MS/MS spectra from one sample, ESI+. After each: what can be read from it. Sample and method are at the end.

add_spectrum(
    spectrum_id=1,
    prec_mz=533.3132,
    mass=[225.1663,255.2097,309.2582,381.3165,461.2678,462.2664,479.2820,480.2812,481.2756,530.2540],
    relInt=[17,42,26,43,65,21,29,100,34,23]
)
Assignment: The ion is C27H49O8S+. It comes off at 262 s.

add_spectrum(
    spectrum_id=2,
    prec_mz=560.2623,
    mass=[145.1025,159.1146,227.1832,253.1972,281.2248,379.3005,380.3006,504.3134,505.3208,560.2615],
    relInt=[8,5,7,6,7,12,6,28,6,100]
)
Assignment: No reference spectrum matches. Formula: undetermined. It comes off at 256 s.

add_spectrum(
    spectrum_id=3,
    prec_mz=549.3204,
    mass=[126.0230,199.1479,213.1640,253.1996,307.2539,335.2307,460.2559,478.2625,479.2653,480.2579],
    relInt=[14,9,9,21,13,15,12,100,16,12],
    assignment=["","C15H19+","C16H21+","","","","","C26H40NO5S+","",""]
)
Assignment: Tentative composition C26H49N2O8S+. Class: Steroids and steroid derivatives. It comes off at 237 s.
Structure candidates for C26H45NO8S [M+NH4]+, most likely first: CC(CCC(=O)NCCS(=O)(=O)O)C1CCC2C3C(O)CC4C(O)C(O)CCC4(C)C3CC(O)C12C (0.08); CC(CC(O)C(=O)NCCS(=O)(=O)O)C1CC(O)C2C3C(O)CC4CC(O)CCC4(C)C3CCC12C (0.07); CC(CCC(=O)NCCS(=O)(=O)O)C1CCC2(O)C3C(O)CC4CC(O)CC(O)C4(C)C3CCC12C (0.04); CC(CCC(=O)NCCS(=O)(=O)O)C1CCC2C3C(O)C(O)C4CC(O)CCC4(C)C3CC(O)C12C (in silico) (0.04); not listed (0.77)

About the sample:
Source given for the study: Chordata
Mass spectrometer: maXis
Material: feces (bile acid extract)
Animal group: birds
Method: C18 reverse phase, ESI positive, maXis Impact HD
Health: no disease reported
Extract: methanol (100%)
Dataset: TEST Bile Acids
